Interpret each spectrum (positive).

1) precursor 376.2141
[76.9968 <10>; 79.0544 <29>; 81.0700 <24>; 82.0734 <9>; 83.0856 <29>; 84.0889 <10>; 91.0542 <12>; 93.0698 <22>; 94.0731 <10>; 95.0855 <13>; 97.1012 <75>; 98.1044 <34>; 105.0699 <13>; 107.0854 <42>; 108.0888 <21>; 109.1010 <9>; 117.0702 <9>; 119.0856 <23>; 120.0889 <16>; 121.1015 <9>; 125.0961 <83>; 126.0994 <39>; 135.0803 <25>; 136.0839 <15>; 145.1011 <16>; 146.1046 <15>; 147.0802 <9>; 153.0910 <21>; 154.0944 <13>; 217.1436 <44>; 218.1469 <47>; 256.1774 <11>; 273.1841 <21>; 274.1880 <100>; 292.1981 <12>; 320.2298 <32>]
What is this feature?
Fragments with one fitting formula: 145.1011 C11H13+, 135.0803 C9H11O+, 125.0961 C8H13O+, 121.1015 C9H13+, 119.0856 C9H11+, 117.0702 C9H9+, 109.1010 C8H13+, 107.0854 C8H11+, 105.0699 C8H9+, 97.1012 C7H13+, 95.0855 C7H11+, 93.0698 C7H9+, 91.0542 C7H7+, 83.0856 C6H11+, 81.0700 C6H9+, 79.0544 C6H7+. Elutes at 748 s.

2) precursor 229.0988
[74.9998 <100> C3H4Cl+ loss of C9H14O2; 79.0544 <13> C6H7+ loss of C6H11ClO2; 81.0337 <2>; 81.0700 <11> C6H9+ loss of C6H9ClO2; 83.0856 <5> C6H11+ loss of C6H7ClO2; 91.0542 <16> C7H7+ loss of C5H11ClO2; 93.0699 <17> C7H9+ loss of C5H9ClO2; 95.0491 <6> C6H7O+ loss of C6H11ClO; 95.0855 <8> C7H11+ loss of C5H7ClO2; 102.9945 <44> C4H4ClO+ loss of C8H14O; 105.0698 <19> C8H9+ loss of C4H9ClO2; 107.0855 <6> C8H11+ loss of C4H7ClO2; 109.1012 <7> C8H13+ loss of C4H5ClO2; 111.0803 <5> C7H11O+ loss of C5H7ClO; 117.0698 <2>; 119.0855 <15> C9H11+ loss of C3H7ClO2; 121.1012 <2>; 129.0698 <4> C10H9+ loss of C2H9ClO2; 131.0257 <6> C6H8ClO+ loss of C6H10O; 131.0856 <4> C10H11+ loss of C2H7ClO2; 133.1011 <5> C10H13+ loss of C2H5ClO2; 141.0464 <3>; 147.1168 <14> C11H15+ loss of CH3ClO2; 157.1011 <4> C12H13+ loss of H5ClO2; 175.1116 <2>; 183.0938 <6> C11H16Cl+ loss of CH2O2; 229.0991 <3> C12H18ClO2+ (precursor)]
What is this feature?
C12H18ClO2+; most likely C12H17ClO2 as [M+H]+. No structure assigned. Elutes at 749 s.

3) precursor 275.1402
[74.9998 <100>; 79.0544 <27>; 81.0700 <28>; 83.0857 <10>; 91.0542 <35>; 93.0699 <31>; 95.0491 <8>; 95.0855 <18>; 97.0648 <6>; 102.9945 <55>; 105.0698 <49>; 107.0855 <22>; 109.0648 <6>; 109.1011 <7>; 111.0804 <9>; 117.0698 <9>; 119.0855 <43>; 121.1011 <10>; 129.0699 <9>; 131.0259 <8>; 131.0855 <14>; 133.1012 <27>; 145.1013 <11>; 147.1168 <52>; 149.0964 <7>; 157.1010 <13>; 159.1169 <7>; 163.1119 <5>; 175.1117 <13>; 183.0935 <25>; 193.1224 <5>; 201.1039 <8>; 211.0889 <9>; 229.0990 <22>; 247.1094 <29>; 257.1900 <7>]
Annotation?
Neutral losses: C2H4 to 247.1094, C2H6O to 229.0990. Fragments with one fitting formula: 159.1169 C12H15+, 157.1010 C12H13+, 149.0964 C10H13O+, 147.1168 C11H15+, 145.1013 C11H13+, 133.1012 C10H13+, 131.0855 C10H11+, 129.0699 C10H9+, 121.1011 C9H13+, 119.0855 C9H11+, 117.0698 C9H9+, 111.0804 C7H11O+, 109.1011 C8H13+, 109.0648 C7H9O+, 107.0855 C8H11+, 105.0698 C8H9+, 97.0648 C6H9O+, 95.0855 C7H11+, 95.0491 C6H7O+, 93.0699 C7H9+, 91.0542 C7H7+, 83.0857 C6H11+, 81.0700 C6H9+, 79.0544 C6H7+. Possible markers: 91.0542 (benzyl or tropylium). Tentative formulas, best first: C13H24O4P+ 0.22. Elutes at 749 s.

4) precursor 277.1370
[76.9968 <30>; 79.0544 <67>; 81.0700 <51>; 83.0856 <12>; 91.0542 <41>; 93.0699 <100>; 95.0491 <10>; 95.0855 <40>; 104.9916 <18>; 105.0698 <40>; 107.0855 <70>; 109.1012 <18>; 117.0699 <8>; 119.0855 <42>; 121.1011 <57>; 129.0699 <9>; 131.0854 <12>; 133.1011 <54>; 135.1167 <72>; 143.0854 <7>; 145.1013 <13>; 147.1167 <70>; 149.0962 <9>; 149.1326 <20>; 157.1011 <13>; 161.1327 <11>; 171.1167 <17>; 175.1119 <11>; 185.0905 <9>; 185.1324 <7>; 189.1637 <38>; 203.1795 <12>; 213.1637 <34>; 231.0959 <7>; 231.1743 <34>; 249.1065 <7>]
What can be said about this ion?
Tentative formulas, best first: C15H21N2OS+ 0.63. The first would be C15H20N2OS as [M+H]+. If C15H21N2OS+: fragment formulas: 249.1065 C13H17N2OS+, 231.0959 C13H15N2S+, 189.1637 C14H21+, 185.1324 C14H17+, 175.1119 C12H15O+, 171.1167 C13H15+, 161.1327 C12H17+, 157.1011 C12H13+, 149.1326 C11H17+, 149.0962 C10H13O+, 147.1167 C11H15+, 145.1013 C11H13+, 143.0854 C11H11+, 135.1167 C10H15+, 133.1011 C10H13+, 131.0854 C10H11+, 129.0699 C10H9+, 121.1011 C9H13+, 119.0855 C9H11+, 117.0699 C9H9+, 109.1012 C8H13+, 107.0855 C8H11+, 105.0698 C8H9+, 95.0855 C7H11+, 95.0491 C6H7O+, 93.0699 C7H9+, 91.0542 C7H7+, 83.0856 C6H11+, 81.0700 C6H9+, 79.0544 C6H7+. Elutes at 750 s.

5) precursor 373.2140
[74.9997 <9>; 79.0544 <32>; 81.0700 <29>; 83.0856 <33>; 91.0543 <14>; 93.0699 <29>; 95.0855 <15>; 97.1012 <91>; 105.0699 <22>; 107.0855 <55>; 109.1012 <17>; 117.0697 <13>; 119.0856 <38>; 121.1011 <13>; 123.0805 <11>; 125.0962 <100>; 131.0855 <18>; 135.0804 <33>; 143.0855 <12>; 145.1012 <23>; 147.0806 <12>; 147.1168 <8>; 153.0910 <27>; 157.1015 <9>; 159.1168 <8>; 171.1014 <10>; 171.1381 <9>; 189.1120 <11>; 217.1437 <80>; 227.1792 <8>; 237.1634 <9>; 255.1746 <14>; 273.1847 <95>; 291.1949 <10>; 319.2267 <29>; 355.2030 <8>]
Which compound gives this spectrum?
Fragments with one fitting formula: 171.1381 C10H19O2+, 171.1014 C9H15O3+, 159.1168 C12H15+, 157.1015 C12H13+, 147.1168 C11H15+, 145.1012 C11H13+, 143.0855 C11H11+, 135.0804 C9H11O+, 131.0855 C10H11+, 125.0962 C8H13O+, 123.0805 C8H11O+, 121.1011 C9H13+, 119.0856 C9H11+, 117.0697 C9H9+, 109.1012 C8H13+, 107.0855 C8H11+, 105.0699 C8H9+, 97.1012 C7H13+, 95.0855 C7H11+, 93.0699 C7H9+, 91.0543 C7H7+, 83.0856 C6H11+, 81.0700 C6H9+, 79.0544 C6H7+. Tentative formulas, best first: C19H34O5P+ 0.40; C18H33N2O4S+ 0.11. Elutes at 753 s.

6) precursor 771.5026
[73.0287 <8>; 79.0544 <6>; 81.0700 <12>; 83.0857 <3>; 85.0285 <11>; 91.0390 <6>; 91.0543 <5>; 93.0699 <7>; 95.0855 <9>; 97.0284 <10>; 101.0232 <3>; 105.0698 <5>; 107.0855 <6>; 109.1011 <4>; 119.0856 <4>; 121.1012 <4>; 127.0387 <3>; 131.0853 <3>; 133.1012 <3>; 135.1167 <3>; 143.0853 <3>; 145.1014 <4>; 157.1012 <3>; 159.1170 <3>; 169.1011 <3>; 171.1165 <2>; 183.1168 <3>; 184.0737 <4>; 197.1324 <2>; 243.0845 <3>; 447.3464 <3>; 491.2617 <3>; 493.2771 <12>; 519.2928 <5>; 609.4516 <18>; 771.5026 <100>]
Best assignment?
Neutral losses: C6H10O5 to 609.4516. Fragments with one fitting formula: 171.1165 C13H15+, 169.1011 C13H13+, 159.1170 C12H15+, 157.1012 C12H13+, 145.1014 C11H13+, 143.0853 C11H11+, 135.1167 C10H15+, 133.1012 C10H13+, 131.0853 C10H11+, 127.0387 C6H7O3+, 121.1012 C9H13+, 119.0856 C9H11+, 109.1011 C8H13+, 107.0855 C8H11+, 105.0698 C8H9+, 101.0232 C4H5O3+, 97.0284 C5H5O2+, 95.0855 C7H11+, 93.0699 C7H9+, 91.0543 C7H7+, 91.0390 C3H7O3+, 85.0285 C4H5O2+, 83.0857 C6H11+, 81.0700 C6H9+, 79.0544 C6H7+, 73.0287 C3H5O2+. Possible markers: 91.0543 (benzyl or tropylium). Elutes at 754 s.

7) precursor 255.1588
[79.0544 <43> C6H7+ loss of C8H16O4; 81.0336 <33> C5H5O+ loss of C9H18O3; 81.0700 <52> C6H9+ loss of C8H14O4; 83.0128 <16> C4H3O2+ loss of C10H20O2; 83.0493 <33> C5H7O+ loss of C9H16O3; 83.0856 <27> C6H11+ loss of C8H12O4; 85.0285 <14> C4H5O2+ loss of C10H18O2; 91.0543 <25> C7H7+ loss of C7H16O4; 93.0699 <66> C7H9+ loss of C7H14O4; 95.0492 <23> C6H7O+ loss of C8H16O3; 95.0857 <28> C7H11+ loss of C7H12O4; 97.0649 <15> C6H9O+ loss of C8H14O3; 105.0699 <22> C8H9+ loss of C6H14O4; 107.0491 <29> C7H7O+ loss of C7H16O3; 107.0855 <43> C8H11+ loss of C6H12O4; 109.0649 <23> C7H9O+ loss of C7H14O3; 109.1012 <19> C8H13+ loss of C6H10O4; 111.0440 <37> C6H7O2+ loss of C8H16O2; 111.0802 <15> C7H11O+ loss of C7H12O3; 117.0698 <23> C9H9+ loss of C5H14O4; 119.0855 <28> C9H11+ loss of C5H12O4; 121.1012 <39> C9H13+ loss of C5H10O4; 123.0803 <27> C8H11O+ loss of C6H12O3; 131.0854 <25> C10H11+ loss of C4H12O4; 135.0804 <13> C9H11O+ loss of C5H12O3; 135.1169 <48> C10H15+ loss of C4H8O4; 145.1012 <60> C11H13+ loss of C3H10O4; 147.0803 <13>; 153.1273 <22> C10H17O+ loss of C4H6O3; 155.0854 <15> C12H11+ loss of C2H12O4; 163.1118 <100> C11H15O+ loss of C3H8O3; 173.0962 <47> C12H13O+ loss of C2H10O3; 181.1222 <31> C11H17O2+ loss of C3H6O2; 191.1064 <42> C12H15O2+ loss of C2H8O2; 209.1172 <28> C12H17O3+ loss of C2H6O; 227.1273 <25> C12H19O4+ loss of C2H4]
Which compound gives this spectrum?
C14H23O4+; most likely C14H22O4 as [M+H]+. No structure assigned. Elutes at 755 s.
Ranked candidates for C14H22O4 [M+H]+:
  ethyl 7-(3-hydroxy-5-oxocyclopenten-1-yl)heptanoate, CCOC(=O)CCCCCCC1=CC(O)CC1=O 0.08
  7-(3-ethoxy-5-oxocyclopenten-1-yl)heptanoic acid, CCOC1C=C(CCCCCCC(=O)O)C(=O)C1 0.04
  other 0.88

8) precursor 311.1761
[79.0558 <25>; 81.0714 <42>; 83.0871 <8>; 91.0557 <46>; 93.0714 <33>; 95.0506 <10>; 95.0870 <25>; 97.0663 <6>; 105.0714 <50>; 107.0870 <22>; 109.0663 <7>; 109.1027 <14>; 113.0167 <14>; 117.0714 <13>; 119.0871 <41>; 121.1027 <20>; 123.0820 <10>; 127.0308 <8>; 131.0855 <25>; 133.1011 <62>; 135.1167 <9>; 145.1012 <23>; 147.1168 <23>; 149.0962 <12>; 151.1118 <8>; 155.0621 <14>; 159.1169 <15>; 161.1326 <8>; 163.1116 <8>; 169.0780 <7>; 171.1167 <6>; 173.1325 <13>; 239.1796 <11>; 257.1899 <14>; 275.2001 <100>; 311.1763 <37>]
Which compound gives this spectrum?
Neutral losses: HCl to 275.2001. Fragments with one fitting formula: 173.1325 C13H17+, 171.1167 C13H15+, 163.1116 C11H15O+, 161.1326 C12H17+, 159.1169 C12H15+, 151.1118 C10H15O+, 149.0962 C10H13O+, 147.1168 C11H15+, 145.1012 C11H13+, 135.1167 C10H15+, 133.1011 C10H13+, 131.0855 C10H11+. Elutes at 758 s.

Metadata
Source: Solanum lycopersicum
Instrument: Q Exactive
Sample: method: Scherzo column, positive ESI, Q Exactive; material: Seedling; time: 3 days post planting; extract: methanol-water (1:1)
Study: Tomato Endophyte Positive Mode
Tags: Tomato, Endophyte
